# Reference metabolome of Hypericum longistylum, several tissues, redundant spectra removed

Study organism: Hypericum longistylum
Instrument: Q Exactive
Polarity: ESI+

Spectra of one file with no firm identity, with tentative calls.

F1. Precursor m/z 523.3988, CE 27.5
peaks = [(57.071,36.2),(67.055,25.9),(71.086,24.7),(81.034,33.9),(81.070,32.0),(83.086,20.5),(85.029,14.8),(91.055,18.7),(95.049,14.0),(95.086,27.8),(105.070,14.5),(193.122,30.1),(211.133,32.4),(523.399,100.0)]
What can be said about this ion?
Best ion formula, uncertain: C31H55O6+.
Annotated peaks: 523.399 = precursor; 211.133 = C12H19O3+; 193.122 = C12H17O2+; 105.070 = C8H9+; 95.086 = C7H11+; 95.049 = C6H7O+; 91.055 = C7H7+; 85.029 = C4H5O2+; 83.086 = C6H11+; 81.070 = C6H9+; 81.034 = C5H5O+; 71.086 = C5H11+; 67.055 = C5H7+; 57.071 = C4H9+

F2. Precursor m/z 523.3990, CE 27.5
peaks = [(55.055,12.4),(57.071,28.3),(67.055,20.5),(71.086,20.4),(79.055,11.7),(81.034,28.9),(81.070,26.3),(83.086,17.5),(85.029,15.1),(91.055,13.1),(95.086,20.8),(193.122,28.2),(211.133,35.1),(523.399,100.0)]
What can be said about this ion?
Best ion formula, uncertain: C31H55O6+.
Annotated peaks: 523.399 = precursor; 211.133 = C12H19O3+; 193.122 = C12H17O2+; 95.086 = C7H11+; 91.055 = C7H7+; 85.029 = C4H5O2+; 83.086 = C6H11+; 81.070 = C6H9+; 81.034 = C5H5O+; 79.055 = C6H7+; 71.086 = C5H11+; 67.055 = C5H7+; 57.071 = C4H9+; 55.055 = C4H7+

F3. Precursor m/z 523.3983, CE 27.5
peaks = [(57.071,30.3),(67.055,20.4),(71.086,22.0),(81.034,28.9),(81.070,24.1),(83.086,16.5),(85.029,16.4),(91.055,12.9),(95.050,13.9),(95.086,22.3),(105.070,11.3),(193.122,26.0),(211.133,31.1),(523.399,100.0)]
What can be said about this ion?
Best ion formula, uncertain: C31H55O6+.
Annotated peaks: 523.399 = precursor; 211.133 = C12H19O3+; 193.122 = C12H17O2+; 105.070 = C8H9+; 95.086 = C7H11+; 95.050 = C6H7O+; 91.055 = C7H7+; 85.029 = C4H5O2+; 83.086 = C6H11+; 81.070 = C6H9+; 81.034 = C5H5O+; 71.086 = C5H11+; 67.055 = C5H7+; 57.071 = C4H9+

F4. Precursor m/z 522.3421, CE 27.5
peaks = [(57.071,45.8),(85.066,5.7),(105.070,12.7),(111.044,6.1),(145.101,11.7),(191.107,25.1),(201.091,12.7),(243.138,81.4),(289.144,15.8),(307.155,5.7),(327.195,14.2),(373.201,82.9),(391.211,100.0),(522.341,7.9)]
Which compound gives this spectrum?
By mass alone: 145.101 C11H13+, 111.044 C6H7O2+, 105.070 C8H9+. Formula candidates: C29H48NO7+, score 0.32. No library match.

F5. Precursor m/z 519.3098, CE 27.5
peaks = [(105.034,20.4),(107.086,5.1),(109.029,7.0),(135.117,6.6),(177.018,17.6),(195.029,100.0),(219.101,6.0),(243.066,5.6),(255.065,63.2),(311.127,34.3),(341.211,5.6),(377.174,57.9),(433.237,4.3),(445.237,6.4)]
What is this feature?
Ion C33H43O5+, likely [M+H]+ of C33H42O5; structure open.
Annotated peaks: 445.237 = C29H33O4+ (loss of C4H10O); 433.237 = C28H33O4+ (loss of C5H10O); 377.174 = C24H25O4+; 341.211 = C22H29O3+; 311.127 = C19H19O4+; 255.065 = C15H11O4+; 243.066 = C14H11O4+; 219.101 = C13H15O3+; 195.029 = C9H7O5+; 177.018 = C9H5O4+; 135.117 = C10H15+; 109.029 = C6H5O2+; 107.086 = C8H11+; 105.034 = C7H5O+

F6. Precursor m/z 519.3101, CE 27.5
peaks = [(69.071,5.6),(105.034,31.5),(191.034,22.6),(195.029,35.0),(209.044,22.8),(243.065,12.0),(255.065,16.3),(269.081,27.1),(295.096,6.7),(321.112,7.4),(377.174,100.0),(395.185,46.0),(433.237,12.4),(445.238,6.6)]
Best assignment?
Formula candidates: C33H43O5+, score 0.81. Under C33H43O5+: main product ions: 445.238 C29H33O4+, 433.237 C28H33O4+, 395.185 C24H27O5+, 377.174 C24H25O4+, 321.112 C20H17O4+, 295.096 C18H15O4+, 269.081 C16H13O4+, 255.065 C15H11O4+, 243.065 C14H11O4+, 209.044 C10H9O5+, 195.029 C9H7O5+, 191.034 C10H7O4+, 105.034 C7H5O+, 69.071 C5H9+. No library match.

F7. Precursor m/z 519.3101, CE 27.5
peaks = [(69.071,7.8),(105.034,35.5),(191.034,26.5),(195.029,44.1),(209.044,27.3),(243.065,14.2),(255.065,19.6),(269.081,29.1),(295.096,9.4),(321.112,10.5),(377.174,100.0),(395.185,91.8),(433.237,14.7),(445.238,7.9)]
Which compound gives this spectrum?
Formula candidates: C33H43O5+, score 0.81. Under C33H43O5+: fragments: 445.238 C29H33O4+, 433.237 C28H33O4+, 395.185 C24H27O5+, 377.174 C24H25O4+, 321.112 C20H17O4+, 295.096 C18H15O4+, 269.081 C16H13O4+, 255.065 C15H11O4+, 243.065 C14H11O4+, 209.044 C10H9O5+, 195.029 C9H7O5+, 191.034 C10H7O4+, 105.034 C7H5O+, 69.071 C5H9+. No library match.

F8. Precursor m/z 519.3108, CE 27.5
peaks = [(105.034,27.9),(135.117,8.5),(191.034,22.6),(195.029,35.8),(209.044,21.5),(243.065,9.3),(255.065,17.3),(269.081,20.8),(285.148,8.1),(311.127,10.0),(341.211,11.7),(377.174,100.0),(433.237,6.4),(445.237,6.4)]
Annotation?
Formula candidates: C33H43O5+, score 0.65. Under C33H43O5+: fragments: 445.237 C29H33O4+, 433.237 C28H33O4+, 377.174 C24H25O4+, 341.211 C22H29O3+, 311.127 C19H19O4+, 285.148 C18H21O3+, 269.081 C16H13O4+, 255.065 C15H11O4+, 243.065 C14H11O4+, 209.044 C10H9O5+, 195.029 C9H7O5+, 191.034 C10H7O4+, 135.117 C10H15+, 105.034 C7H5O+. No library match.

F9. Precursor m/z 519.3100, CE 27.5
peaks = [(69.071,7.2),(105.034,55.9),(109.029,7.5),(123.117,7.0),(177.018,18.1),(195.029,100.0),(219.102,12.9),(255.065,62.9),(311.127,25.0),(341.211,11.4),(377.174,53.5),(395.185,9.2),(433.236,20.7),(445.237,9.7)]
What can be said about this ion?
Ion C33H43O5+, likely [M+H]+ of C33H42O5; structure open.
Annotated peaks: 445.237 = C29H33O4+ (loss of C4H10O); 433.236 = C28H33O4+ (loss of C5H10O); 395.185 = C24H27O5+; 377.174 = C24H25O4+; 341.211 = C22H29O3+; 311.127 = C19H19O4+; 255.065 = C15H11O4+; 219.102 = C13H15O3+; 195.029 = C9H7O5+; 177.018 = C9H5O4+; 123.117 = C9H15+; 109.029 = C6H5O2+; 105.034 = C7H5O+; 69.071 = C5H9+

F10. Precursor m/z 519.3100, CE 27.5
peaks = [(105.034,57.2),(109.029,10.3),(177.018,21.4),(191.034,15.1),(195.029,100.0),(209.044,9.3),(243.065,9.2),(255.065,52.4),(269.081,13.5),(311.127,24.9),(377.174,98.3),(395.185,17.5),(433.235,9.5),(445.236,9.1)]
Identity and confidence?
Formula candidates: C33H43O5+, score 0.81. Under C33H43O5+: fragment formulas: 445.236 C29H33O4+, 395.185 C24H27O5+, 377.174 C24H25O4+, 311.127 C19H19O4+, 269.081 C16H13O4+, 255.065 C15H11O4+, 243.065 C14H11O4+, 209.044 C10H9O5+, 195.029 C9H7O5+, 191.034 C10H7O4+, 177.018 C9H5O4+, 109.029 C6H5O2+, 105.034 C7H5O+. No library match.

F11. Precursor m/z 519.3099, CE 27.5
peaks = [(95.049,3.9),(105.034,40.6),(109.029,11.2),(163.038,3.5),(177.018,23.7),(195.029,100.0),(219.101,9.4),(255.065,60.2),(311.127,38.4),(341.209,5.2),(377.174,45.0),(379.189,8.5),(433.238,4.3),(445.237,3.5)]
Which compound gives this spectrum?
Ion C33H43O5+, likely [M+H]+ of C33H42O5; structure open.
Annotated peaks: 433.238 = C28H33O4+ (loss of C5H10O); 377.174 = C24H25O4+; 311.127 = C19H19O4+; 255.065 = C15H11O4+; 219.101 = C13H15O3+; 195.029 = C9H7O5+; 177.018 = C9H5O4+; 109.029 = C6H5O2+; 105.034 = C7H5O+

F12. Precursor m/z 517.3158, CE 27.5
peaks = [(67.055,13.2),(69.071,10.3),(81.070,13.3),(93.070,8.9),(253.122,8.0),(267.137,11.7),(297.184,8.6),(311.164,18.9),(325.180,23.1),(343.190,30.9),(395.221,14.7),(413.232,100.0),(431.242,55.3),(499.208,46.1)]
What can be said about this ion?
Best ion formula, uncertain: C30H45O7+.
Annotated peaks: 431.242 = C25H35O6+ (loss of C5H10O); 413.232 = C25H33O5+; 343.190 = C21H27O4+; 325.180 = C21H25O3+; 311.164 = C20H23O3+; 297.184 = C20H25O2+; 253.122 = C17H17O2+; 93.070 = C7H9+; 81.070 = C6H9+; 69.071 = C5H9+; 67.055 = C5H7+

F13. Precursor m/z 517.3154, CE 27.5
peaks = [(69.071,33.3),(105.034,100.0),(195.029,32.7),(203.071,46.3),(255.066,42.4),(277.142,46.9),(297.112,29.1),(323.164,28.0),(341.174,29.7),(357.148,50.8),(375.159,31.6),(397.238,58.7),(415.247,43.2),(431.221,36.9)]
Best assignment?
Best ion formula, uncertain: C30H45O7+.
Annotated peaks: 415.247 = C25H35O5+; 397.238 = C25H33O4+; 341.174 = C21H25O4+; 255.066 = C15H11O4+; 203.071 = C12H11O3+; 195.029 = C9H7O5+; 105.034 = C7H5O+; 69.071 = C5H9+

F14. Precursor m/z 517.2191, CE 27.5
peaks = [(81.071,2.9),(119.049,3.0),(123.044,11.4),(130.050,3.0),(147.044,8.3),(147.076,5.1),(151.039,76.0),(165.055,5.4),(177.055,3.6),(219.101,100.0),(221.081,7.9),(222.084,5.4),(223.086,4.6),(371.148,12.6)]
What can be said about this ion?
By mass alone: 147.076 C5H11N2O3+, 123.044 C7H7O2+. Formula candidates: C27H29N6O5+, score 0.11. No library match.

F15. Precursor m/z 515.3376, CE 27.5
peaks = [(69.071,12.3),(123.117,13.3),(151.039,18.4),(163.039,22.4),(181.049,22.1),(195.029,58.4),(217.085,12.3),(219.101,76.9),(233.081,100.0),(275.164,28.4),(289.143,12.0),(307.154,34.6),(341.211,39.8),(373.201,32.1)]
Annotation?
By mass alone: 123.117 C9H15+, 69.071 C5H9+. Formula candidates: C31H47O6+, score 0.28. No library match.

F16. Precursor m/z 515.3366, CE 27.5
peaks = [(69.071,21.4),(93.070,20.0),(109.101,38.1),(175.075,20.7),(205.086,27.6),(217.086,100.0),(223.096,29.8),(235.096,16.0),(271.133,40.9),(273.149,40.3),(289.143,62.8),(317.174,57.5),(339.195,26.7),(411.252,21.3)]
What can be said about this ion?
Best ion formula, uncertain: C31H47O6+.
Annotated peaks: 411.252 = C26H35O4+; 339.195 = C22H27O3+; 317.174 = C19H25O4+; 289.143 = C17H21O4+; 273.149 = C17H21O3+; 271.133 = C17H19O3+; 235.096 = C13H15O4+; 223.096 = C12H15O4+; 217.086 = C13H13O3+; 205.086 = C12H13O3+; 175.075 = C11H11O2+; 109.101 = C8H13+; 93.070 = C7H9+; 69.071 = C5H9+
Chance of each structure for C31H46O6 [M+H]+: Globostellatic acid D, G, COC(C=CC(C)=CC=CC(C)=C1C(=O)CC2C1(C)CCC1C2(C)CCC(O)C1(C)C(=O)O)C(C)(C)O 0.10; 5alpha,8alpha-Peroxydehydrotumulosic acid, C=C(CCC(C(=O)O)C1C(O)CC2(C)C34C=CC5(OO3)C(C)(CCC(O)C5(C)C)C4=CCC12C)C(C)C 0.05; none of these 0.85

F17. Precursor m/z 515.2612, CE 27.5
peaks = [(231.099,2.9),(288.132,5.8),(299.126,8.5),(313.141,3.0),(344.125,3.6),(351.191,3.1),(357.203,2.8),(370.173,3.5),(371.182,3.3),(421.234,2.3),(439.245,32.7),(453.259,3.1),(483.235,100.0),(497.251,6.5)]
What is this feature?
Best ion formula, uncertain: C27H40NaO8+.
Annotated peaks: 497.251 = C27H38NaO7+ (loss of H2O); 483.235 = C26H36NaO7+ (loss of CH4O); 439.245 = C25H36NaO5+ (loss of C2H4O3); 299.126 = C16H20NaO4+

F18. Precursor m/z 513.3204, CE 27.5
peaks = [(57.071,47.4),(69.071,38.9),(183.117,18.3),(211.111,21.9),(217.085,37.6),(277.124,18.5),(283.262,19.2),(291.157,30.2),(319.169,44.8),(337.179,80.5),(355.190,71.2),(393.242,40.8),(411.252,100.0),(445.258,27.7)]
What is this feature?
Best ion formula, uncertain: C31H45O6+.
Annotated peaks: 445.258 = C26H37O6+ (loss of C5H8); 411.252 = C26H35O4+; 393.242 = C26H33O3+; 355.190 = C22H27O4+; 337.179 = C22H25O3+; 283.262 = C18H35O2+; 217.085 = C13H13O3+; 211.111 = C15H15O+; 183.117 = C14H15+; 69.071 = C5H9+; 57.071 = C4H9+

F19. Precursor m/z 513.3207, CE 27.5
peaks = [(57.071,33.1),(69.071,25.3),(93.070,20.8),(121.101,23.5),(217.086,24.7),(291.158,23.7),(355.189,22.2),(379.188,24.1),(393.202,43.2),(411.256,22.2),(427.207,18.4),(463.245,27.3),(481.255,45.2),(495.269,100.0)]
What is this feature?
Best ion formula, uncertain: C31H45O6+.

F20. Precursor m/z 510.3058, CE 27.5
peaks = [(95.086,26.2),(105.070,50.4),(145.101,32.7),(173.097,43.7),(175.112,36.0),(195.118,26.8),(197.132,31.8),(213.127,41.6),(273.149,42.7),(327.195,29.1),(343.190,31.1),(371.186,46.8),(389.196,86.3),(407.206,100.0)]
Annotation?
Ion C27H44NO8+, likely [M+NH4]+ of C27H40O8; structure open.
Annotated peaks: 407.206 = C22H31O7+; 273.149 = C17H21O3+; 213.127 = C15H17O+; 197.132 = C15H17+; 195.118 = C15H15+; 175.112 = C12H15O+; 173.097 = C12H13O+; 145.101 = C11H13+; 105.070 = C8H9+; 95.086 = C7H11+

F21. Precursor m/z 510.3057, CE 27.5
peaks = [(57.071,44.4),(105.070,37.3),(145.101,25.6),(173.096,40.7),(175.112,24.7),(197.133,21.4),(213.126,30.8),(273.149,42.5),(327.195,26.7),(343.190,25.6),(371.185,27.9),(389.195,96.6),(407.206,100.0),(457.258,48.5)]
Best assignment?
Ion C27H44NO8+, likely [M+NH4]+ of C27H40O8; structure open.
Annotated peaks: 457.258 = C27H37O6+ (loss of 2 H2O + NH3); 407.206 = C22H31O7+; 273.149 = C17H21O3+; 197.133 = C15H17+; 175.112 = C12H15O+; 173.096 = C12H13O+; 145.101 = C11H13+; 105.070 = C8H9+; 57.071 = C4H9+

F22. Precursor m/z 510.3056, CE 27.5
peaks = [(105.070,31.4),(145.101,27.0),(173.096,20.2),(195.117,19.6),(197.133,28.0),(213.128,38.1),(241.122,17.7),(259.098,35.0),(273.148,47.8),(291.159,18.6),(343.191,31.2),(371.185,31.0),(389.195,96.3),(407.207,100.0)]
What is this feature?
Ion C27H44NO8+, likely [M+NH4]+ of C27H40O8; structure open.
Annotated peaks: 407.207 = C22H31O7+; 291.159 = C17H23O4+; 273.148 = C17H21O3+; 259.098 = C15H15O4+; 241.122 = C16H17O2+; 213.128 = C15H17O+; 197.133 = C15H17+; 195.117 = C15H15+; 173.096 = C12H13O+; 145.101 = C11H13+; 105.070 = C8H9+

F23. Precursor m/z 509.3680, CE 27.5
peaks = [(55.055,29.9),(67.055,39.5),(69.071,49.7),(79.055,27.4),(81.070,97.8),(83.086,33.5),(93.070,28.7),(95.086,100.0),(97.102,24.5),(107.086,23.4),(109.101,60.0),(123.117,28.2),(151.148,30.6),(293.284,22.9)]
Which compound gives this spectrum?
Best ion formula, uncertain: C26H53O9+.
Annotated peaks: 151.148 = C11H19+; 123.117 = C9H15+; 109.101 = C8H13+; 107.086 = C8H11+; 97.102 = C7H13+; 95.086 = C7H11+; 93.070 = C7H9+; 83.086 = C6H11+; 81.070 = C6H9+; 79.055 = C6H7+; 69.071 = C5H9+; 67.055 = C5H7+; 55.055 = C4H7+

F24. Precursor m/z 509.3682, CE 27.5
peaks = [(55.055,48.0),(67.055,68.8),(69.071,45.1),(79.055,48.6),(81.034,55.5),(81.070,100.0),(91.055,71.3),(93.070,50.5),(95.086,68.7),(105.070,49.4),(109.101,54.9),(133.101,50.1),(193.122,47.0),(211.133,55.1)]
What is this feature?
Formula candidates: C26H53O9+, score 0.78. Top candidate: [M+H]+ of C26H52O9. Under C26H53O9+: peaks explained: 211.133 C12H19O3+, 193.122 C12H17O2+, 133.101 C10H13+, 109.101 C8H13+, 105.070 C8H9+, 95.086 C7H11+, 93.070 C7H9+, 91.055 C7H7+, 81.070 C6H9+, 81.034 C5H5O+, 79.055 C6H7+, 69.071 C5H9+, 67.055 C5H7+, 55.055 C4H7+. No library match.

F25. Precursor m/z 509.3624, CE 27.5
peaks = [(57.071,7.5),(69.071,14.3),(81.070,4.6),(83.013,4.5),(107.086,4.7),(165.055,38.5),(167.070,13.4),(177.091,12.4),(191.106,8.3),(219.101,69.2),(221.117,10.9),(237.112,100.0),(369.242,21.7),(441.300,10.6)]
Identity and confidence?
Best ion formula, uncertain: C33H49O4+.
Annotated peaks: 441.300 = C28H41O4+ (loss of C5H8); 369.242 = C24H33O3+; 237.112 = C13H17O4+; 221.117 = C13H17O3+; 219.101 = C13H15O3+; 191.106 = C12H15O2+; 177.091 = C11H13O2+; 167.070 = C9H11O3+; 165.055 = C9H9O3+; 107.086 = C8H11+; 83.013 = C4H3O2+; 81.070 = C6H9+; 69.071 = C5H9+; 57.071 = C4H9+

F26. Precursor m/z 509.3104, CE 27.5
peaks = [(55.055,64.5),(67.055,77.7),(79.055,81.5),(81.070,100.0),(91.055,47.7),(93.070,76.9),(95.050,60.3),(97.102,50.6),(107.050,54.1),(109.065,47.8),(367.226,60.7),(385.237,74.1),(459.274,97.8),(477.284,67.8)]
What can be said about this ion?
Best ion formula, uncertain: C28H45O8+.
Annotated peaks: 477.284 = C27H41O7+ (loss of CH4O); 459.274 = C27H39O6+ (loss of CH6O2); 109.065 = C7H9O+; 107.050 = C7H7O+; 97.102 = C7H13+; 95.050 = C6H7O+; 93.070 = C7H9+; 91.055 = C7H7+; 81.070 = C6H9+; 79.055 = C6H7+; 67.055 = C5H7+; 55.055 = C4H7+

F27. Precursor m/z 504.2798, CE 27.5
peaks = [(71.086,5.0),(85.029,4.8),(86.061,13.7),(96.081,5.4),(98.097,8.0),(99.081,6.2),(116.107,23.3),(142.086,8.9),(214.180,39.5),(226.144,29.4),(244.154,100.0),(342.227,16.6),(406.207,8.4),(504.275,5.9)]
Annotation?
Best ion formula, uncertain: C24H42NO10+.
Annotated peaks: 504.275 = precursor; 406.207 = C18H32NO9+ (loss of C6H10O); 342.227 = C18H32NO5+; 244.154 = C12H22NO4+; 226.144 = C12H20NO3+; 214.180 = C12H24NO2+; 142.086 = C7H12NO2+; 116.107 = C6H14NO+; 99.081 = C6H11O+; 98.097 = C6H12N+; 96.081 = C6H10N+; 86.061 = C4H8NO+; 85.029 = C4H5O2+; 71.086 = C5H11+

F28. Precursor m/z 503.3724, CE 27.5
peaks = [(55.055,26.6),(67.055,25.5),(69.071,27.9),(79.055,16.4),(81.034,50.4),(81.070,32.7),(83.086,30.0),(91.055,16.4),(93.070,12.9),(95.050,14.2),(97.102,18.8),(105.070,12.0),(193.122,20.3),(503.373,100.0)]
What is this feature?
Best ion formula, uncertain: C31H51O5+.
Annotated peaks: 503.373 = precursor; 193.122 = C12H17O2+; 105.070 = C8H9+; 97.102 = C7H13+; 95.050 = C6H7O+; 93.070 = C7H9+; 91.055 = C7H7+; 83.086 = C6H11+; 81.070 = C6H9+; 81.034 = C5H5O+; 79.055 = C6H7+; 69.071 = C5H9+; 67.055 = C5H7+; 55.055 = C4H7+

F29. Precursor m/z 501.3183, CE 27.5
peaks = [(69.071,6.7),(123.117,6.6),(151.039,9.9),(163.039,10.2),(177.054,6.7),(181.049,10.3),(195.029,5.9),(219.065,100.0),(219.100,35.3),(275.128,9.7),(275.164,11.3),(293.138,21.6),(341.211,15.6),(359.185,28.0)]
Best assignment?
By mass alone: 123.117 C9H15+, 69.071 C5H9+. Formula candidates: C28H46NaO6+, score 0.10. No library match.
